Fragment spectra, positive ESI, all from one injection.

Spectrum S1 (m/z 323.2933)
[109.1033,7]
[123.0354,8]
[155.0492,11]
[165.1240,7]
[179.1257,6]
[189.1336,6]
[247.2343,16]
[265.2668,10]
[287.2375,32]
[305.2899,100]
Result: Best ion formula, uncertain: C21H39O2+. Much of the strong signal is not assigned to this ion. RT 1538 s.

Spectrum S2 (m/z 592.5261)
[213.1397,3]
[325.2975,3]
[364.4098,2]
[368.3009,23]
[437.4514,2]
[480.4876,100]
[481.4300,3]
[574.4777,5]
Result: Likely inorganic or metal-containing ion. This scan alone may not settle the call. RT 1536 s.

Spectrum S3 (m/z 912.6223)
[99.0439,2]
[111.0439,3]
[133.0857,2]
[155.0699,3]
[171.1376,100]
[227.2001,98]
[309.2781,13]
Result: Best ion formula, uncertain: C46H90NO16+. RT 1493 s.
Peaks: 309.2781 C20H37O2+; 227.2001 C14H27O2+; 171.1376 C10H19O2+

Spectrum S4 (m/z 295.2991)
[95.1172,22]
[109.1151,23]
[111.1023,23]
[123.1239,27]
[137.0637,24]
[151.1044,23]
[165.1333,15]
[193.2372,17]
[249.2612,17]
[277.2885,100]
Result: Best ion formula, uncertain: C20H39O+. This scan alone may not settle the call. Much of the strong signal is not assigned to this ion. RT 1514 s.

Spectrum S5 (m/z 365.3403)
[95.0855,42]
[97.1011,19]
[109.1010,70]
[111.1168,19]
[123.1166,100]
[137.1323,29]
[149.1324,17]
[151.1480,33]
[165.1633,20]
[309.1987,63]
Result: C24H45O2+; most likely C24H44O2 as [M+H]+. No structure assigned. RT 1459 s.
Peaks: 165.1633 C12H21+; 151.1480 C11H19+; 149.1324 C11H17+; 137.1323 C10H17+; 123.1166 C9H15+; 111.1168 C8H15+; 109.1010 C8H13+; 97.1011 C7H13+; 95.0855 C7H11+

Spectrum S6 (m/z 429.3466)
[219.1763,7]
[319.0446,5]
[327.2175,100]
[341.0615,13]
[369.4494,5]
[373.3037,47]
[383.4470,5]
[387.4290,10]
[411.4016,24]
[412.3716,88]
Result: Best ion formula, uncertain: C27H45N2O2+. This scan alone may not settle the call. RT 1540 s.

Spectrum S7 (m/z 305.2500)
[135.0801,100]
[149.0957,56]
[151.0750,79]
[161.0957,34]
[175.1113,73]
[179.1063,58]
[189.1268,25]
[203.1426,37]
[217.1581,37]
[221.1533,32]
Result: No formula scored well. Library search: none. RT 1543 s.

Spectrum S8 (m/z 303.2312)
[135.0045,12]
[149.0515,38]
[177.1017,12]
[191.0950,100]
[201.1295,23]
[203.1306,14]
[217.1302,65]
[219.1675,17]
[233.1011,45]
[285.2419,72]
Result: The ion is C20H31O2+. This scan alone may not settle the call. Much of the strong signal is not assigned to this ion. RT 1523 s.

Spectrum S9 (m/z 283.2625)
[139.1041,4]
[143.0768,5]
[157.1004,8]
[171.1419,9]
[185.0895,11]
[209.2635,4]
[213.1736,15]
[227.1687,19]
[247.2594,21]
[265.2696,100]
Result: Best ion formula, uncertain: C18H35O2+. This scan alone may not settle the call. Much of the strong signal is not assigned to this ion. RT 1455 s.

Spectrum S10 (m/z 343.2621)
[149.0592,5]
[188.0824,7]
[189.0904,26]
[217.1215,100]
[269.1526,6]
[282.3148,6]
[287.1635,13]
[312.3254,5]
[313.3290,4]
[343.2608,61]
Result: Ranked ion formulas (unconfirmed): C23H35O2+, score 0.55. Assuming C23H35O2+: fragments: 217.1215 C14H17O2+, 189.0904 C12H13O2+, 149.0592 C9H9O2+. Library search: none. RT 1540 s.

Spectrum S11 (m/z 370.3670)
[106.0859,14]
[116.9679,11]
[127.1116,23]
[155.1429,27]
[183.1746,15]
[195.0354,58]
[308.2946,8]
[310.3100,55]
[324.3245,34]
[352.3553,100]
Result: Best ion formula, uncertain: C23H48NO2+. RT 1489 s.
Peaks: 352.3553 C23H46NO+; 324.3245 C21H42NO+; 310.3100 C20H40NO+; 308.2946 C20H38NO+; 183.1746 C12H23O+; 155.1429 C10H19O+; 127.1116 C8H15O+; 106.0859 C4H12NO2+

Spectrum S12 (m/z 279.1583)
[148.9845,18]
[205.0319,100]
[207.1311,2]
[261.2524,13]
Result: The ion is C16H23O4+. This scan alone may not settle the call. Much of the strong signal is not assigned to this ion. RT 1534 s.

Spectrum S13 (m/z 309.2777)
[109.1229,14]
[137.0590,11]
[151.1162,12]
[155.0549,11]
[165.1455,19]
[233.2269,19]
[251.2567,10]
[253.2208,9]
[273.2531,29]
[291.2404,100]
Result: Best ion formula, uncertain: C20H37O2+. Much of the strong signal is not assigned to this ion. RT 1501 s.

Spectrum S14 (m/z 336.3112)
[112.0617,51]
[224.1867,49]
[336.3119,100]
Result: [M+H]+ of C19H37N5; best candidate, uncertain: CC(C)(C)CC(C)(C)Nc1ncnc(NC(C)(C)CC(C)(C)C)n1. Class: Triazines. RT 1446 s.
Peaks: 336.3119 C19H38N5+ (precursor); 224.1867 C11H22N5+
Candidates for C19H37N5 [M+H]+, with the chance of each: CC(C)(C)CC(C)(C)Nc1ncnc(NC(C)(C)CC(C)(C)C)n1, p=0.51; 2-N,4-N-bis(2-ethylhexyl)-1,3,5-triazine-2,4-diamine, CCCCC(CC)CNc1ncnc(NCC(CC)CCCC)n1, p=0.06; CCC(C)(C)C(C)(C)Nc1ncnc(NC(C)(C)C(C)(C)CC)n1, p=0.03; other, p=0.40

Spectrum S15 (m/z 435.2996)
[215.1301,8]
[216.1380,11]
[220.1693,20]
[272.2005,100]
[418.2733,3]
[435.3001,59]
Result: C28H39N2O2+; most likely C28H38N2O2 as [M+H]+. No structure assigned. RT 1452 s.
Peaks: 435.3001 C28H39N2O2+ (precursor); 272.2005 C18H26NO+; 220.1693 C14H22NO+; 216.1380 C14H18NO+

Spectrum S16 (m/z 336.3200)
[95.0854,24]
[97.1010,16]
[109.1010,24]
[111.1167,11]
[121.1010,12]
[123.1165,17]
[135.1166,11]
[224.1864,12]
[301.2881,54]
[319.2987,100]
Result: By mass alone: 135.1166 C10H15+, 123.1165 C9H15+, 121.1010 C9H13+, 111.1167 C8H15+, 109.1010 C8H13+, 97.1010 C7H13+, 95.0854 C7H11+. No formula scored well. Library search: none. RT 1508 s.

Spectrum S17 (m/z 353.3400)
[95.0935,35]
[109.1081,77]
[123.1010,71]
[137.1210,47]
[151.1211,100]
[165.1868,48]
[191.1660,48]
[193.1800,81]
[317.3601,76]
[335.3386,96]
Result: The ion is C23H45O2+. This scan alone may not settle the call. Much of the strong signal is not assigned to this ion. RT 1482 s.

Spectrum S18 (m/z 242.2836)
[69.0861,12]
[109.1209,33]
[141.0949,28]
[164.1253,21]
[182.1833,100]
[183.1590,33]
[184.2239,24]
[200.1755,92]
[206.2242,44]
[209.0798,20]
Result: Best ion formula, uncertain: C16H36N+. Much of the strong signal is not assigned to this ion. RT 1471 s.

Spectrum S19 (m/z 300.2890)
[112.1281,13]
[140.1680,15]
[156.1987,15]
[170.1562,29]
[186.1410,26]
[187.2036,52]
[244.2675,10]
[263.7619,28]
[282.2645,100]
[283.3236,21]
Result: Best ion formula, uncertain: C18H38NO2+. Much of the strong signal is not assigned to this ion. RT 1468 s.

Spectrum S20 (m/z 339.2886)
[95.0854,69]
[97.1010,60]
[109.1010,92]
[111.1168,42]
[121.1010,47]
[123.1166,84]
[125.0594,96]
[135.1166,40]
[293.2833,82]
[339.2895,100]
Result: C21H39O3+; most likely C21H38O3 as [M+H]+. No structure assigned. RT 1458 s.
Peaks: 339.2895 C21H39O3+ (precursor); 293.2833 C20H37O+; 135.1166 C10H15+; 125.0594 C7H9O2+; 123.1166 C9H15+; 121.1010 C9H13+; 111.1168 C8H15+; 109.1010 C8H13+; 97.1010 C7H13+; 95.0854 C7H11+

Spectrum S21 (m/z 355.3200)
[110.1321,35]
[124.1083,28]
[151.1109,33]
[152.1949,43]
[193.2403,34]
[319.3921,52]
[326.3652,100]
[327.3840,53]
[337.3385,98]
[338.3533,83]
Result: Best ion formula, uncertain: C22H43O3+. This scan alone may not settle the call. Much of the strong signal is not assigned to this ion. RT 1494 s.

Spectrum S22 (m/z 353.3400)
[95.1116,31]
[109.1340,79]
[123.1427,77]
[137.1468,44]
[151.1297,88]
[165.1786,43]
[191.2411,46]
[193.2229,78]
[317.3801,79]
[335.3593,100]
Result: The ion is C23H45O2+. This scan alone may not settle the call. Much of the strong signal is not assigned to this ion. RT 1545 s.

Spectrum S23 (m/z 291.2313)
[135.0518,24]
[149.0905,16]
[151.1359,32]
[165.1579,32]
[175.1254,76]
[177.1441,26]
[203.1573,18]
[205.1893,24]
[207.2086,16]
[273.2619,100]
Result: The ion is C19H31O2+. This scan alone may not settle the call. Much of the strong signal is not assigned to this ion. RT 1517 s.

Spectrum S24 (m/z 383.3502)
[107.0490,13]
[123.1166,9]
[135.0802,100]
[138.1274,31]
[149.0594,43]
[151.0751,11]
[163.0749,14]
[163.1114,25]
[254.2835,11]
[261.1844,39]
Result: The ion is C24H47O3+. Another ion of the same compound would help confirm this. RT 1463 s.

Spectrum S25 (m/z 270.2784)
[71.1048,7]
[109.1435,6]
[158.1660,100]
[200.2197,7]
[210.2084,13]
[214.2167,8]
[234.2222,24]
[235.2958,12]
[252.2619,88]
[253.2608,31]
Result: Best ion formula, uncertain: C17H36NO+. Much of the strong signal is not assigned to this ion. RT 1486 s.

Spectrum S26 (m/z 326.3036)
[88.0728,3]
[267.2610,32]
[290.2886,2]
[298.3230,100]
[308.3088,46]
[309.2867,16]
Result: The ion is C20H40NO2+. This scan alone may not settle the call. Much of the strong signal is not assigned to this ion. RT 1498 s.

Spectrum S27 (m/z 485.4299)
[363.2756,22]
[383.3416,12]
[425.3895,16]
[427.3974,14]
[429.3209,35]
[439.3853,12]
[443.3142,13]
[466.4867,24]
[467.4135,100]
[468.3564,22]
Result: Best ion formula, uncertain: C28H57N2O4+. This scan alone may not settle the call. RT 1500 s.

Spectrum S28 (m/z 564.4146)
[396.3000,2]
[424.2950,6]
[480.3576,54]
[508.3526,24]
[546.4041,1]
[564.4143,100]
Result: Best ion formula, uncertain: C35H54N3O3+. RT 1471 s.
Peaks: 564.4143 C35H54N3O3+ (precursor); 508.3526 C31H46N3O3+; 480.3576 C30H46N3O2+; 424.2950 C26H38N3O2+

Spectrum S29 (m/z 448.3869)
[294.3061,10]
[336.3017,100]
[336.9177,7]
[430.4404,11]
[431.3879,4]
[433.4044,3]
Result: Ranked ion formulas (unconfirmed): C27H50N3O2+, score 0.10. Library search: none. RT 1473 s.

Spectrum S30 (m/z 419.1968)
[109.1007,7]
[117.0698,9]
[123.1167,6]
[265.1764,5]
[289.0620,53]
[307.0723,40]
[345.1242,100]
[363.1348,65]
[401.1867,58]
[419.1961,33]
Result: Best ion formula, uncertain: C23H32O5P+. RT 1476 s.
Peaks: 419.1961 C23H32O5P+ (precursor); 401.1867 C23H30O4P+; 363.1348 C19H24O5P+; 345.1242 C19H22O4P+; 307.0723 C15H16O5P+; 289.0620 C15H14O4P+; 123.1167 C9H15+; 117.0698 C9H9+; 109.1007 C8H13+

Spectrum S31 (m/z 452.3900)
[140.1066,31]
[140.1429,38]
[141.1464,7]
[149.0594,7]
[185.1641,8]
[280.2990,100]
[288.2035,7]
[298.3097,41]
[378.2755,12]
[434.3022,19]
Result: Best ion formula, uncertain: C24H54NO6+. The call may need more than this one scan. RT 1505 s.

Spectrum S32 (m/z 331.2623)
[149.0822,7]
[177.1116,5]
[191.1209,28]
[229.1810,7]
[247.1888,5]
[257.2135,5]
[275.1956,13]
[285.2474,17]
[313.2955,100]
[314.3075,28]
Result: Best ion formula, uncertain: C22H35O2+. This scan alone may not settle the call. Much of the strong signal is not assigned to this ion. RT 1480 s.

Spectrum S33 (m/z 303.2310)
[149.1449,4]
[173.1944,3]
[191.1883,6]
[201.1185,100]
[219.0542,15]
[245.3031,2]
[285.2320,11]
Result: Best ion formula, uncertain: C20H31O2+. This scan alone may not settle the call. Much of the strong signal is not assigned to this ion. RT 1461 s.

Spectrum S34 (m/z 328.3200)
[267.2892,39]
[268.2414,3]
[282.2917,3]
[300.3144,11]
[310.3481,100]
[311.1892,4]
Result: Best ion formula, uncertain: C20H42NO2+. Much of the strong signal is not assigned to this ion. RT 1521 s.

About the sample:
Organism or sample type: Homo sapiens
Mass spectrometer: LTQ Orbitrap Velos
Study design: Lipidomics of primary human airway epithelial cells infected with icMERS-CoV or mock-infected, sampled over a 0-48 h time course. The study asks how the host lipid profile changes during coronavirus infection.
Time: 0 h
Treatment: mock infection
Material: primary human airway epithelial cells
Method: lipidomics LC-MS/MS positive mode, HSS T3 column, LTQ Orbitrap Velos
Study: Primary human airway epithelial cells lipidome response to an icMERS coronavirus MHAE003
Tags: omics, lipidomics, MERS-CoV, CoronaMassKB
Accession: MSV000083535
